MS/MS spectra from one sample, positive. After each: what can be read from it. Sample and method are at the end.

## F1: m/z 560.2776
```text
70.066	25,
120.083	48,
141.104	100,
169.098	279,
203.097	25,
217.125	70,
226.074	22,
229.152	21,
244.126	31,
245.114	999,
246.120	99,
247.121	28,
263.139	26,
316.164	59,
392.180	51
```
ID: Likely CC(N)C(=O)N1CCCC1C(=O)NC(Cc1ccccc1)C(=O)N1CCCC1C(=O)NC(CCC(=O)O)C(=O)O or a close isomer (C27H37N5O8, [M+H]+). Estimated probability 0.75. It comes off at 137 s.
Possible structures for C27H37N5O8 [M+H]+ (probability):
CC(N)C(=O)N1CCCC1C(=O)NC(Cc1ccccc1)C(=O)N1CCCC1C(=O)NC(CCC(=O)O)C(=O)O, p=0.75
other, p=0.25
Peak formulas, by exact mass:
245.114 = C10H17N2O5+
217.125 = C14H17O2+
169.098 = C8H13N2O2+
141.104 = C7H13N2O+
120.083 = C8H10N+

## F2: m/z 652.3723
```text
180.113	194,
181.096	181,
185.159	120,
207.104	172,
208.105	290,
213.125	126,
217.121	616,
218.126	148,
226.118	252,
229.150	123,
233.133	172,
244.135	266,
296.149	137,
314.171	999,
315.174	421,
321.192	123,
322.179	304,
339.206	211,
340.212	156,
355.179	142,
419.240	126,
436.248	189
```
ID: C30H50N7O9+; most likely C30H49N7O9 as [M+H]+. No structure assigned. A better scan would help confirm this. Estimated probability 0.79. It comes off at 141 s.
Possible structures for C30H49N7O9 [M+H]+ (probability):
CC(C)CC(NC(=O)C1CCCN1C(=O)C(N)CCC(N)=O)C(=O)N1CCCC1C(=O)N1CCCC1C(=O)NC(C(=O)O)C(C)O (in silico), p=0.11
other, p=0.89
Peak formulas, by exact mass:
226.118 = C10H16N3O3+
213.125 = C10H17N2O3+
208.105 = C5H14N5O4+
181.096 = C9H13N2O2+
180.113 = C9H14N3O+

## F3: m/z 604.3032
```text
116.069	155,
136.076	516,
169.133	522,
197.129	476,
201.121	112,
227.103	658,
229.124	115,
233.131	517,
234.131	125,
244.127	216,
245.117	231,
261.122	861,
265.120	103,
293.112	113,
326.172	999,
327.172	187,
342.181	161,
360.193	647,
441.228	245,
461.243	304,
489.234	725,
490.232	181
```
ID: C29H42N5O9+; most likely C29H41N5O9 as [M+H]+. No structure assigned. A better scan would help confirm this. Estimated probability 0.87. It comes off at 134 s.
Possible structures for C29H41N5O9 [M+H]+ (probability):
beta-casochemotide-1, CC(C)C(NC(=O)C1CCCN1C(=O)C(N)Cc1ccc(O)cc1)C(=O)NC(CCC(=O)O)C(=O)N1CCCC1C(=O)O, p=0.37
other, p=0.63
Peak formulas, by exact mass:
489.234 = C24H33N4O7+
342.181 = C19H24N3O3+
245.117 = C15H17O3+
234.131 = C10H20NO5+
229.124 = C15H17O2+
227.103 = C10H15N2O4+
197.129 = C10H17N2O2+
169.133 = C9H17N2O+
136.076 = C8H10NO+

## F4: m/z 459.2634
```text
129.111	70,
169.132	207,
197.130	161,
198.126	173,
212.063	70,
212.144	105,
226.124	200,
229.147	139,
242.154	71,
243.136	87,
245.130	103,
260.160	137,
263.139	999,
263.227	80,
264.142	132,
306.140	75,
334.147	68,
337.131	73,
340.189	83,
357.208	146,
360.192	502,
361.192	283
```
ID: Ion formula probably C24H35N4O5+. A better scan would help confirm this. Estimated probability 0.75. It comes off at 141 s.
Possible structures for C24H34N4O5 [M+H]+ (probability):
CC(C)C(N)C(=O)N1CCCC1C(=O)N1CCCC1C(=O)NC(Cc1ccccc1)C(=O)O (in silico), p=0.08
CC(C)C(N)C(=O)N1CCCC1C(=O)NC(Cc1ccccc1)C(=O)N1CCCC1C(=O)O (in silico), p=0.05
other, p=0.87
Peak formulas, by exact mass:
361.192 = C23H25N2O2+ (CH10N2O3 lost)
360.192 = C19H26N3O4+ (C5H9NO lost)
334.147 = C21H20NO3+
263.139 = C14H19N2O3+
260.160 = C11H22N3O4+
242.154 = C16H20NO+
229.147 = C13H17N4+
226.124 = C15H16NO+
212.144 = C15H18N+
197.130 = C10H17N2O2+
169.132 = C9H17N2O+

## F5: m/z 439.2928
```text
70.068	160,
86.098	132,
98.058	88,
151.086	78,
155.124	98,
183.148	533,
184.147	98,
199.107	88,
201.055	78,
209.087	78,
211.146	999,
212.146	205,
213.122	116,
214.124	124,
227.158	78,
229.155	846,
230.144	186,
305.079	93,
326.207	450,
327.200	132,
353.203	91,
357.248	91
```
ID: Ion formula probably C22H39N4O5+. Estimated probability 0.58. It comes off at 133 s.
Possible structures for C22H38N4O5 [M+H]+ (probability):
CC(C)CC(N)C(=O)N1CCCC1C(=O)N1CCCC1C(=O)NC(CC(C)C)C(=O)O, p=0.06
CCC(C)C(N)C(=O)N1CCCC1C(=O)N1CCCC1C(=O)NC(C(=O)O)C(C)CC (in silico), p=0.04
other, p=0.90
Peak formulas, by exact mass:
357.248 = C17H33N4O4+ (C5H6O lost)
353.203 = C18H29N2O5+ (C4H10N2 lost)
327.200 = C15H27N4O4+
326.207 = C16H28N3O4+
229.155 = C11H21N2O3+
214.124 = C14H16NO+
213.122 = C10H17N2O3+
212.146 = C15H18N+
209.087 = C5H13N4O5+
201.055 = C12H9O3+
199.107 = C9H15N2O3+
183.148 = C10H19N2O+
151.086 = C8H11N2O+
86.098 = C5H12N+

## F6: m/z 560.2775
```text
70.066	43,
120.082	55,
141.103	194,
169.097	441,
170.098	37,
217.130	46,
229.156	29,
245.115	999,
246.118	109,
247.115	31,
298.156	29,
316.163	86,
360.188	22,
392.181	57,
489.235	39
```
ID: Likely CC(N)C(=O)N1CCCC1C(=O)NC(Cc1ccccc1)C(=O)N1CCCC1C(=O)NC(CCC(=O)O)C(=O)O or a close isomer (C27H37N5O8, [M+H]+). Estimated probability 0.77. It comes off at 138 s.
Possible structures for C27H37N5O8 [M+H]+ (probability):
CC(N)C(=O)N1CCCC1C(=O)NC(Cc1ccccc1)C(=O)N1CCCC1C(=O)NC(CCC(=O)O)C(=O)O, p=0.77
other, p=0.23
Peak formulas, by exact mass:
217.130 = C8H17N4O3+
169.097 = C8H13N2O2+
141.103 = C7H13N2O+
120.082 = C8H10N+
70.066 = C4H8N+

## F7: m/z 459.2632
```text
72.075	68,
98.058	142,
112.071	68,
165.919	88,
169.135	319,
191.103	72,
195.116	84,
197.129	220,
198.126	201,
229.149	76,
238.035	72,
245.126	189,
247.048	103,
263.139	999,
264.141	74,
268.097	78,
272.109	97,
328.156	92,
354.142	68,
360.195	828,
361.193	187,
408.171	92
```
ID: Ion formula probably C24H35N4O5+. A better scan would help confirm this. Estimated probability 0.73. It comes off at 142 s.
Peak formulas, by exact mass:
361.193 = C23H25N2O2+ (CH10N2O3 lost)
328.156 = C19H22NO4+
268.097 = C16H14NO3+
263.139 = C14H19N2O3+
197.129 = C10H17N2O2+
195.116 = C15H15+
191.103 = C7H15N2O4+
169.135 = C9H17N2O+

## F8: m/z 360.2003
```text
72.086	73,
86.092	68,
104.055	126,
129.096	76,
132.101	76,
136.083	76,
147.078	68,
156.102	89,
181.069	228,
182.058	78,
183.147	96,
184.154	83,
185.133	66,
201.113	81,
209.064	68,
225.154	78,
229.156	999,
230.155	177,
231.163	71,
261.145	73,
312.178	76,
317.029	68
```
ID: Ion formula probably C16H30N3O4S+. A better scan would help confirm this. Estimated probability 0.63. It comes off at 130 s.
Possible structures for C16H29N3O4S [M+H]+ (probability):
Met-Pro-Ile, CCC(C)C(NC(=O)C1CCCN1C(=O)C(N)CCSC)C(=O)O, p=0.21
Met-Pro-Leu, CSCCC(N)C(=O)N1CCCC1C(=O)NC(CC(C)C)C(=O)O, p=0.06
other, p=0.73
Peak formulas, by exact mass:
229.156 = C11H21N2O3+
201.113 = C10H17O4+
185.133 = C14H17+
183.147 = C10H19N2O+
181.069 = C10H13OS+
156.102 = C8H14NO2+
147.078 = C5H11N2O3+
132.101 = C6H14NO2+

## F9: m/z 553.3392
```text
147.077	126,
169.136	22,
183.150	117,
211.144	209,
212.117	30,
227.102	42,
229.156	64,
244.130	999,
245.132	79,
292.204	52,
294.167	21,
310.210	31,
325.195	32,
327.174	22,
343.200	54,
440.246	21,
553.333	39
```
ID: Tentatively CC(C)CC(N)C(=O)N1CCCC1C(=O)NC(C(=O)N1CCCC1C(=O)NC(CCC(N)=O)C(=O)O)C(C)C or a related isomer (C26H44N6O7, [M+H]+). Estimated probability 0.51. It comes off at 130 s.
Possible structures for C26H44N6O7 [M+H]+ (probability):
CC(C)CC(N)C(=O)N1CCCC1C(=O)NC(C(=O)N1CCCC1C(=O)NC(CCC(N)=O)C(=O)O)C(C)C, p=0.51
CCC(C)C(N)C(=O)N1CCCC1C(=O)NC(C(=O)N1CCCC1C(=O)NC(CCC(N)=O)C(=O)O)C(C)C (in silico), p=0.04
other, p=0.45
Peak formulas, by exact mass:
553.333 = C26H45N6O7+ precursor
244.130 = C10H18N3O4+
211.144 = C11H19N2O2+
183.150 = C10H19N2O+
147.077 = C5H11N2O3+

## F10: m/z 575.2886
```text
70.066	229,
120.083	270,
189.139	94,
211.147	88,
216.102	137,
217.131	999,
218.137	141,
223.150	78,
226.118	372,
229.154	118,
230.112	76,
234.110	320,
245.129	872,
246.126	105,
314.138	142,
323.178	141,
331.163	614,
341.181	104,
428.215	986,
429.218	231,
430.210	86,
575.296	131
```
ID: Likely NC(=O)CCC(NC(=O)C1CCCN1C(=O)C1CCCN1C(=O)C(N)Cc1ccccc1)C(=O)NC(CO)C(=O)O or a close isomer (C27H38N6O8, [M+H]+). Estimated probability 0.73. It comes off at 136 s.
Possible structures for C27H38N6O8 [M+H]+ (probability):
NC(=O)CCC(NC(=O)C1CCCN1C(=O)C1CCCN1C(=O)C(N)Cc1ccccc1)C(=O)NC(CO)C(=O)O, p=0.73
other, p=0.27
Peak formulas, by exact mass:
245.129 = C14H17N2O2+
229.154 = C11H21N2O3+
226.118 = C10H16N3O3+
216.102 = C13H14NO2+
211.147 = C16H19+
189.139 = C12H17N2+
70.066 = C4H8N+

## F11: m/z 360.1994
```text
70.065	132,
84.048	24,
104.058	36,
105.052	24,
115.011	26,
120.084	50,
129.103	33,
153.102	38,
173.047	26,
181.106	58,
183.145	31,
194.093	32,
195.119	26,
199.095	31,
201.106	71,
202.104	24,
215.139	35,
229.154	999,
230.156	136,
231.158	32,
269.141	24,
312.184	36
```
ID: Ion formula probably C16H30N3O4S+. A better scan would help confirm this. Estimated probability 0.62. It comes off at 140 s.
Possible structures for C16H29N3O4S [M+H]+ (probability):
Met-Pro-Ile, CCC(C)C(NC(=O)C1CCCN1C(=O)C(N)CCSC)C(=O)O, p=0.21
Met-Pro-Leu, CSCCC(N)C(=O)N1CCCC1C(=O)NC(CC(C)C)C(=O)O, p=0.06
CSCCC(N)C(=O)N1CCC(C(=O)NC(C(=O)O)C(C)C)CC1, p=0.03
other, p=0.70
Peak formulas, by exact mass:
229.154 = C11H21N2O3+
201.106 = C9H17N2OS+
120.084 = C5H14NS+
70.065 = C4H8N+

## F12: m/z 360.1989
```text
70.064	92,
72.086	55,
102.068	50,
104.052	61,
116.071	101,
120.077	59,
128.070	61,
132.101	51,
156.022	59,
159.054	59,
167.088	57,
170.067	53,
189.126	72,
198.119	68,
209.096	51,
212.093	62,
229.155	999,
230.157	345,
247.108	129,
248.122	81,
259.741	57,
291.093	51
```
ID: Ion formula probably C16H30N3O4S+. A better scan would help confirm this. Estimated probability 0.71. It comes off at 132 s.
Possible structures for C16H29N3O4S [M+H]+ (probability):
Met-Pro-Ile, CCC(C)C(NC(=O)C1CCCN1C(=O)C(N)CCSC)C(=O)O, p=0.22
Met-Pro-Leu, CSCCC(N)C(=O)N1CCCC1C(=O)NC(CC(C)C)C(=O)O, p=0.09
CSCCC(N)C(=O)N1CCC(C(=O)NC(C(=O)O)C(C)C)CC1, p=0.03
other, p=0.66
Peak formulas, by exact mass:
248.122 = C13H18N3S+
247.108 = C10H19N2O3S+
229.155 = C11H21N2O3+
209.096 = C7H17N2O3S+
189.126 = C13H17O+
167.088 = C10H15S+
159.054 = C9H7N2O+
156.022 = C5H6N3OS+
132.101 = C6H14NO2+
128.070 = C6H10NO2+
120.077 = C3H10N3O2+
116.071 = C5H10NO2+
104.052 = C4H10NS+
70.064 = C4H8N+

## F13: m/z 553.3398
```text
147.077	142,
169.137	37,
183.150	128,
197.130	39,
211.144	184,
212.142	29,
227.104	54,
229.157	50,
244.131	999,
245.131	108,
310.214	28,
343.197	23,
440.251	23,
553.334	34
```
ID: Tentatively CC(C)CC(N)C(=O)N1CCCC1C(=O)NC(C(=O)N1CCCC1C(=O)NC(CCC(N)=O)C(=O)O)C(C)C or a related isomer (C26H44N6O7, [M+H]+). Estimated probability 0.54. It comes off at 134 s.
Possible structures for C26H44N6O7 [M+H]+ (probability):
CC(C)CC(N)C(=O)N1CCCC1C(=O)NC(C(=O)N1CCCC1C(=O)NC(CCC(N)=O)C(=O)O)C(C)C, p=0.54
CCC(C)C(N)C(=O)N1CCCC1C(=O)NC(C(=O)N1CCCC1C(=O)NC(CCC(N)=O)C(=O)O)C(C)C (in silico), p=0.07
other, p=0.39
Peak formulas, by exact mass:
553.334 = C26H45N6O7+ precursor
229.157 = C16H21O+
211.144 = C11H19N2O2+
183.150 = C10H19N2O+
147.077 = C5H11N2O3+

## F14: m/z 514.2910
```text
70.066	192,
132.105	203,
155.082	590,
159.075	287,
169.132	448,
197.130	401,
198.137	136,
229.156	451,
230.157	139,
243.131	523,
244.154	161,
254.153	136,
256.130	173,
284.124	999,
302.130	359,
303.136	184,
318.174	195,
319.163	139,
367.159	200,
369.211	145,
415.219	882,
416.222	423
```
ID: C23H40N5O8+; most likely C23H39N5O8 as [M+H]+. No structure assigned. Estimated probability 0.88. It comes off at 134 s.
Peak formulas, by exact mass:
415.219 = C18H31N4O7+ (C5H9NO lost)
369.211 = C17H29N4O5+
367.159 = C16H23N4O6+
318.174 = C12H24N5O5+
302.130 = C7H20N5O8+
284.124 = C12H18N3O5+
256.130 = C11H18N3O4+
197.130 = C10H17N2O2+
169.132 = C9H17N2O+
159.075 = C6H11N2O3+
155.082 = C7H11N2O2+
70.066 = C4H8N+

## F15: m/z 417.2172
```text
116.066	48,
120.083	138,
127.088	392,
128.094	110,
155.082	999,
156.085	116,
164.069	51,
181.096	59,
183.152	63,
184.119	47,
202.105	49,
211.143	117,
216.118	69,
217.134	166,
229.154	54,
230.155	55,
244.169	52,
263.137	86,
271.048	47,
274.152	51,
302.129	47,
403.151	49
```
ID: C21H29N4O5+; most likely C21H28N4O5 as [M+H]+. No structure assigned. Likely class: Polypeptides. A better scan would help confirm this. Estimated probability 0.86. It comes off at 142 s.
Possible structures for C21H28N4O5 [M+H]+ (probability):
NCC(=O)N1CCCC1C(=O)NC(Cc1ccccc1)C(=O)N1CCCC1C(=O)O (in silico), p=0.12
other, p=0.88
Peak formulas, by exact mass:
302.129 = C19H16N3O+
244.169 = C16H22NO+
230.155 = C15H20NO+
229.154 = C11H21N2O3+
217.134 = C13H17N2O+
211.143 = C11H19N2O2+
181.096 = C9H13N2O2+
155.082 = C7H11N2O2+
127.088 = C6H11N2O+

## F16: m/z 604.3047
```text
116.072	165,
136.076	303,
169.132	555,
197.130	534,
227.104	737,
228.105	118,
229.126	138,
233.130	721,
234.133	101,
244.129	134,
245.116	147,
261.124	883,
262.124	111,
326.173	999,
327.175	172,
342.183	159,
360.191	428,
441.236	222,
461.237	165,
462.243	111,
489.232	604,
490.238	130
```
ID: C29H42N5O9+; most likely C29H41N5O9 as [M+H]+. No structure assigned. Likely class: Polypeptides. A better scan would help confirm this. Estimated probability 0.88. It comes off at 136 s.
Possible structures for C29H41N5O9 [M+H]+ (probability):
beta-casochemotide-1, CC(C)C(NC(=O)C1CCCN1C(=O)C(N)Cc1ccc(O)cc1)C(=O)NC(CCC(=O)O)C(=O)N1CCCC1C(=O)O, p=0.37
other, p=0.63
Peak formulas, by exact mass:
489.232 = C24H33N4O7+
461.237 = C23H33N4O6+
262.124 = C18H16NO+
244.129 = C10H18N3O4+
197.130 = C10H17N2O2+
136.076 = C8H10NO+
116.072 = C5H10NO2+

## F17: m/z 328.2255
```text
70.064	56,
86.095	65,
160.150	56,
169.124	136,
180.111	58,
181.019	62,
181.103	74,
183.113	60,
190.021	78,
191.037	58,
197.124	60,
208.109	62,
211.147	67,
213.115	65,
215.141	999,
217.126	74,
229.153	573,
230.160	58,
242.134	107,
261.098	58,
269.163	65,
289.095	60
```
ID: Ion formula probably C16H30N3O4+. A better scan would help confirm this. Estimated probability 0.74. It comes off at 132 s.
Possible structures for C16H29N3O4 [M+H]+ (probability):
Ile-Pro-Val, CCC(C)C(N)C(=O)N1CCCC1C(=O)NC(C(=O)O)C(C)C, p=0.09
CCC(C)C(NC(=O)C1CCCN1C(=O)C(N)C(C)C)C(=O)O, p=0.08
Diprotin B, CC(C)CC(NC(=O)C1CCCN1C(=O)C(N)C(C)C)C(=O)O, p=0.05
other, p=0.78
Peak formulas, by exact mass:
229.153 = C11H21N2O3+ (C5H9NO lost)
183.113 = C9H15N2O2+
86.095 = C5H12N+
70.064 = C4H8N+

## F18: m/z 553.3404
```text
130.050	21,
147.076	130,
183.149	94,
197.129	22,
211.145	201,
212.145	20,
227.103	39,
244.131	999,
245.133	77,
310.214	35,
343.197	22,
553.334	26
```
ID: Tentatively CC(C)CC(N)C(=O)N1CCCC1C(=O)NC(C(=O)N1CCCC1C(=O)NC(CCC(N)=O)C(=O)O)C(C)C or a related isomer (C26H44N6O7, [M+H]+). Estimated probability 0.54. It comes off at 132 s.
Possible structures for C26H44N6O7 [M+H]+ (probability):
CC(C)CC(N)C(=O)N1CCCC1C(=O)NC(C(=O)N1CCCC1C(=O)NC(CCC(N)=O)C(=O)O)C(C)C, p=0.54
CCC(C)C(N)C(=O)N1CCCC1C(=O)NC(C(=O)N1CCCC1C(=O)NC(CCC(N)=O)C(=O)O)C(C)C (in silico), p=0.07
other, p=0.39
Peak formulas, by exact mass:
553.334 = C26H45N6O7+ precursor
211.145 = C11H19N2O2+
183.149 = C10H19N2O+
147.076 = C5H11N2O3+

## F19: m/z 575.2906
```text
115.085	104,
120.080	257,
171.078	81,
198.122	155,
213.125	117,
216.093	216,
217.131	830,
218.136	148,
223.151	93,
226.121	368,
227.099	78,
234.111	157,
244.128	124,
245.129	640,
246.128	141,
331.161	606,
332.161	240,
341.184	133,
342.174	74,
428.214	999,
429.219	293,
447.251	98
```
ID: Tentatively NC(=O)CCC(NC(=O)C1CCCN1C(=O)C1CCCN1C(=O)C(N)Cc1ccccc1)C(=O)NC(CO)C(=O)O or a related isomer (C27H38N6O8, [M+H]+). A better scan would help confirm this. Estimated probability 0.61. It comes off at 134 s.
Possible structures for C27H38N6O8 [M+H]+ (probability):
NC(=O)CCC(NC(=O)C1CCCN1C(=O)C1CCCN1C(=O)C(N)Cc1ccccc1)C(=O)NC(CO)C(=O)O, p=0.61
other, p=0.39
Peak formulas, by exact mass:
246.128 = C18H16N+
245.129 = C14H17N2O2+
227.099 = C5H15N4O6+
213.125 = C10H17N2O3+
171.078 = C7H11N2O3+
120.080 = C8H10N+

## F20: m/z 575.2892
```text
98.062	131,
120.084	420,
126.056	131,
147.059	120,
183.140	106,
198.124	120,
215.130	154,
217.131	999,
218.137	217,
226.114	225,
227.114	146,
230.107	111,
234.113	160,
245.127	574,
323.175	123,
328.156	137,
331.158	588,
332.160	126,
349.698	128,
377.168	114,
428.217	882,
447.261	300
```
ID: Tentatively NC(=O)CCC(NC(=O)C1CCCN1C(=O)C1CCCN1C(=O)C(N)Cc1ccccc1)C(=O)NC(CO)C(=O)O or a related isomer (C27H38N6O8, [M+H]+). A better scan would help confirm this. Estimated probability 0.60. It comes off at 130 s.
Possible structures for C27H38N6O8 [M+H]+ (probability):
NC(=O)CCC(NC(=O)C1CCCN1C(=O)C1CCCN1C(=O)C(N)Cc1ccccc1)C(=O)NC(CO)C(=O)O, p=0.60
other, p=0.40
Peak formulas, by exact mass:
328.156 = C19H22NO4+
323.175 = C20H23N2O2+
234.113 = C13H16NO3+
226.114 = C5H16N5O5+
198.124 = C9H16N3O2+
126.056 = C6H8NO2+

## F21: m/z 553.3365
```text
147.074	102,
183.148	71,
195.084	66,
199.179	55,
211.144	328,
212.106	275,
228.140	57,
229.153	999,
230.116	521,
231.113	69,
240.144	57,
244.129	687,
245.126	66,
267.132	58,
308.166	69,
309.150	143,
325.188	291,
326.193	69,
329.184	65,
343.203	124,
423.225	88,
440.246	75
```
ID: C26H45N6O7+; most likely C26H44N6O7 as [M+H]+. No structure assigned. A better scan would help confirm this. Estimated probability 0.89. It comes off at 141 s.
Possible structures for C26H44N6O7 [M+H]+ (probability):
CC(C)CC(N)C(=O)N1CCCC1C(=O)NC(C(=O)N1CCCC1C(=O)NC(CCC(N)=O)C(=O)O)C(C)C, p=0.30
CCC(C)C(N)C(=O)N1CCCC1C(=O)NC(C(=O)N1CCCC1C(=O)NC(CCC(N)=O)C(=O)O)C(C)C (in silico), p=0.06
other, p=0.64
Peak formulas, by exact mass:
440.246 = C20H34N5O6+
325.188 = C15H25N4O4+
309.150 = C9H21N6O6+
244.129 = C10H18N3O4+
231.113 = C13H15N2O2+
229.153 = C11H21N2O3+
228.140 = C15H18NO+
212.106 = C14H14NO+
211.144 = C11H19N2O2+
183.148 = C10H19N2O+

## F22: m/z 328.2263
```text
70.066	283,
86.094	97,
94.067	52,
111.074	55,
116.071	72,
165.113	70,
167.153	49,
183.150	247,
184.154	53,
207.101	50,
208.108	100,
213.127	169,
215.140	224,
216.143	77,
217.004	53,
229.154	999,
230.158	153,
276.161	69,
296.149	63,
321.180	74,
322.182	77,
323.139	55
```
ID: Tentatively Ile-Pro-Val, CCC(C)C(N)C(=O)N1CCCC1C(=O)NC(C(=O)O)C(C)C or a related isomer (C16H29N3O4, [M+H]+). Estimated probability 0.52. It comes off at 128 s.
Possible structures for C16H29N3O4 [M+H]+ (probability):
Diprotin B, CC(C)CC(NC(=O)C1CCCN1C(=O)C(N)C(C)C)C(=O)O, p=0.30
CCC(C)C(NC(=O)C1CCCN1C(=O)C(N)C(C)C)C(=O)O, p=0.30
Ile-Pro-Val, CCC(C)C(N)C(=O)N1CCCC1C(=O)NC(C(=O)O)C(C)C, p=0.06
other, p=0.34
Peak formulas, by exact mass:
229.154 = C11H21N2O3+ (C5H9NO lost)
215.140 = C10H19N2O3+
213.127 = C15H17O+
183.150 = C10H19N2O+
167.153 = C10H19N2+
165.113 = C7H17O4+
116.071 = C5H10NO2+
94.067 = C6H8N+
70.066 = C4H8N+

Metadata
Organism: Pseudomonas aeruginosa
Instrument: microTOF LC
Study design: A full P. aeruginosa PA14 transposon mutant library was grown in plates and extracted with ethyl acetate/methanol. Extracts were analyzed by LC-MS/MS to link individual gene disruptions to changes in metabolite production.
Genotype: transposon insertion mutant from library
Strain: PA14
Extract: ethyl acetate/methanol
Data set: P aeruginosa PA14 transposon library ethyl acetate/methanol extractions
